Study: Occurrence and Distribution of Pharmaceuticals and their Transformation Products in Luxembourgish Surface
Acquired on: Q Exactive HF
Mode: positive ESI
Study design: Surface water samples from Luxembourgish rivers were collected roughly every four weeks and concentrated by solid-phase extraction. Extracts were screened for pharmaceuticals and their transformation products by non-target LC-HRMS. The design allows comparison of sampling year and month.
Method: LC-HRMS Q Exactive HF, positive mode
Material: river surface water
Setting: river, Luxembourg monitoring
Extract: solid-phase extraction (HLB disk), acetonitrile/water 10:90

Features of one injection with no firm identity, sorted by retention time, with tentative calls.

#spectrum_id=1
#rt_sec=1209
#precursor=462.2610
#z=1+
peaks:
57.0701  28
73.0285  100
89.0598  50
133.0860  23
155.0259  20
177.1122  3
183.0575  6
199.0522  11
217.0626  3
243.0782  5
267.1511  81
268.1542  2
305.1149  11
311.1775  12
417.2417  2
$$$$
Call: Tentative composition C23H41ClNO6+.
Chance of each structure for C23H37ClO6 [M+NH4]+: CC(C)(C)CC(C)(C)c1ccc(OCCOCCOCCOCCOC=O)c(Cl)c1 (in silico) (0.19); none of these (0.81)

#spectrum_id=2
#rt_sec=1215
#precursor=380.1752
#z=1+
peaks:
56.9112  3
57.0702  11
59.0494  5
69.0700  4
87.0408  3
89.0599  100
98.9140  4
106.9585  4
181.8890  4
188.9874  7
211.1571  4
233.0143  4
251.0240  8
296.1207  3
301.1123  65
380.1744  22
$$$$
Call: Fragments with one fitting formula: 89.0599 C4H9O2+, 57.0702 C4H9+. Possible markers: 89.0599 (polyethylene glycol unit).

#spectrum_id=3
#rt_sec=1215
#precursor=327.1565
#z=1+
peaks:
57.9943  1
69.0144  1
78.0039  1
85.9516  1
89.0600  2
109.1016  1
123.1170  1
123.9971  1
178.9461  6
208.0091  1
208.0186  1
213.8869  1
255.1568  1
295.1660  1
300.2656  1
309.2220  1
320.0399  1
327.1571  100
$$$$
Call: Tentative composition C18H24NaO4+.

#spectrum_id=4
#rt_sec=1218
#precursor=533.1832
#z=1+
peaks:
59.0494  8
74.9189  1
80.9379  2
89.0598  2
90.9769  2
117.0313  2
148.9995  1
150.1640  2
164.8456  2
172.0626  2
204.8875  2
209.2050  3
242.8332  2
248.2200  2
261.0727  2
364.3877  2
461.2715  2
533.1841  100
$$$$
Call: Fragments with one fitting formula: 89.0598 C4H9O2+, 59.0494 C3H7O+. Possible markers: 89.0598 (polyethylene glycol unit).

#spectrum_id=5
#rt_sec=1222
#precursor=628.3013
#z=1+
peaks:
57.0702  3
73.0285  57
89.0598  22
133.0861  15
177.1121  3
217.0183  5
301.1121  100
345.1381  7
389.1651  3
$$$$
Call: Fragments with one fitting formula: 133.0861 C6H13O3+, 89.0598 C4H9O2+, 73.0285 C3H5O2+. Possible markers: 133.0861 (polyethylene glycol unit), 89.0598 (polyethylene glycol unit).

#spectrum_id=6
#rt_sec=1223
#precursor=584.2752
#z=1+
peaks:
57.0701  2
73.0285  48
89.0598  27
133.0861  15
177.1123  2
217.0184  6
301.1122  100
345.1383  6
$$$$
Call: Fragments with one fitting formula: 133.0861 C6H13O3+, 89.0598 C4H9O2+, 73.0285 C3H5O2+. Possible markers: 89.0598 (polyethylene glycol unit). Ranked ion formulas (unconfirmed): C30H44NNaO7P+, score 0.16.

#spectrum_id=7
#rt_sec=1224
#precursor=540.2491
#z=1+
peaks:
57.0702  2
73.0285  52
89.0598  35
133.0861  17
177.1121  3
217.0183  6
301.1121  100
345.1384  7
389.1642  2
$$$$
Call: Fragments with one fitting formula: 133.0861 C6H13O3+, 89.0598 C4H9O2+, 73.0285 C3H5O2+. Possible markers: 133.0861 (polyethylene glycol unit), 89.0598 (polyethylene glycol unit).

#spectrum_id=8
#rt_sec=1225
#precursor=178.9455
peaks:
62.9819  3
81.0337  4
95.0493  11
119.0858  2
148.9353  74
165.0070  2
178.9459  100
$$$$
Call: Neutral losses: CH2O to 148.9353.

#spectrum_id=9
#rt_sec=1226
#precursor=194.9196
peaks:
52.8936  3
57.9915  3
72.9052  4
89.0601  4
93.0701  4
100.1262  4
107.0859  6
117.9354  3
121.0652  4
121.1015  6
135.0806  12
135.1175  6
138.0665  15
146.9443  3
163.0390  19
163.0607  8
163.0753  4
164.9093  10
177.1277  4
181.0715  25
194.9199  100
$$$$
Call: Neutral losses: CH2O to 164.9093.

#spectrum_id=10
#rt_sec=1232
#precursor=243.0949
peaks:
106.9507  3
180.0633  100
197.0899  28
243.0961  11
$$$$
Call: Neutral losses: CH2O2 to 197.0899. C8H14F3N2O3+; most likely C8H13F3N2O3 as [M+H]+. No structure assigned.
Chance of each structure for C8H13F3N2O3 [M+H]+: N(6)-trifluoroacetyl-lysine, NC(CCCCNC(=O)C(F)(F)F)C(=O)O (0.27); none of these (0.73)

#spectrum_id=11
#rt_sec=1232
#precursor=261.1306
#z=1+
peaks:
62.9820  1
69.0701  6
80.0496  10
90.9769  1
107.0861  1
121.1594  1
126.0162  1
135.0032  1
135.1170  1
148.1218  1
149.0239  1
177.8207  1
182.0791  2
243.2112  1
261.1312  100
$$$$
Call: Fragments with one fitting formula: 135.1170 C10H15+, 107.0861 C8H11+, 80.0496 C5H6N+, 69.0701 C5H9+.

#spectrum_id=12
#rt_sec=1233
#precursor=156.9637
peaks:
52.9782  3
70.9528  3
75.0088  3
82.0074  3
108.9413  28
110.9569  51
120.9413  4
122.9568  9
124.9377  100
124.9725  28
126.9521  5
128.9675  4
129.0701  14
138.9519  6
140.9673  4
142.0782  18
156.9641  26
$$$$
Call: Reads as inorganic or metal-containing ion.

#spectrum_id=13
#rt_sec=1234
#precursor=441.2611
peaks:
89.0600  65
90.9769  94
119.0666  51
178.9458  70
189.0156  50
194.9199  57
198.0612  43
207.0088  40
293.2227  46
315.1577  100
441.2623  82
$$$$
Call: Tentative composition C22H42KO6+. Another ion of the same compound would help confirm this.

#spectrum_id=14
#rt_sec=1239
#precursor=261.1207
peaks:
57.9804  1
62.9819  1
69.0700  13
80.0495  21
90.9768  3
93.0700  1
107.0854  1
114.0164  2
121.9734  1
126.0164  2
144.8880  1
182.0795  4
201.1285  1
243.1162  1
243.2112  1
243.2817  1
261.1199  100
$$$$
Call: C12H16F3N2O+; most likely C12H16F3N2O as [M]+. No structure assigned.
Chance of each structure for C12H16F3N2O [M]+: O=C(NCCCCC[n+]1ccccc1)C(F)(F)F (in silico) (0.21); none of these (0.79)

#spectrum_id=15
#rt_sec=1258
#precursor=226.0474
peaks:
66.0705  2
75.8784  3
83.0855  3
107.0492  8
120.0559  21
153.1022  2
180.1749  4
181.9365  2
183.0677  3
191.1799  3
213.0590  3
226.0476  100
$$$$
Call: Fragments with one fitting formula: 120.0559 C6H6N3+, 107.0492 C7H7O+.

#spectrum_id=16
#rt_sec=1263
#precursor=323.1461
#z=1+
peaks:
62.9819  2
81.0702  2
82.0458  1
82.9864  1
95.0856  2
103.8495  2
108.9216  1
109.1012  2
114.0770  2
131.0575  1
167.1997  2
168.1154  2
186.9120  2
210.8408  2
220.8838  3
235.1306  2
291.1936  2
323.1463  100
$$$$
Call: Tentative composition C15H24NaO6+. A better scan would help confirm this.

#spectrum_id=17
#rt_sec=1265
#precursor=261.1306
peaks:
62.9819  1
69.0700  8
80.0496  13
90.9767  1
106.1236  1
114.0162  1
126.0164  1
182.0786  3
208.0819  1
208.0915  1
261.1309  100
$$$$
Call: Fragments with one fitting formula: 80.0496 C5H6N+, 69.0700 C5H9+.

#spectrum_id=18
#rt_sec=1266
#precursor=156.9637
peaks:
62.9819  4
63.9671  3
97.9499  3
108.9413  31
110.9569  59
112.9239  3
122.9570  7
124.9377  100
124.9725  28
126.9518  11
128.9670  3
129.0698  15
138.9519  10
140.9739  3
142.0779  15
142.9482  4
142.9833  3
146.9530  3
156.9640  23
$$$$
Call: Reads as inorganic or metal-containing ion.

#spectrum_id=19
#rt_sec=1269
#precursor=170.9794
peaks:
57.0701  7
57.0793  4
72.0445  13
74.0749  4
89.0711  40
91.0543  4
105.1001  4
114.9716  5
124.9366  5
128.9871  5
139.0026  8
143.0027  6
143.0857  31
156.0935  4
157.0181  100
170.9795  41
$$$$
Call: Unassigned.
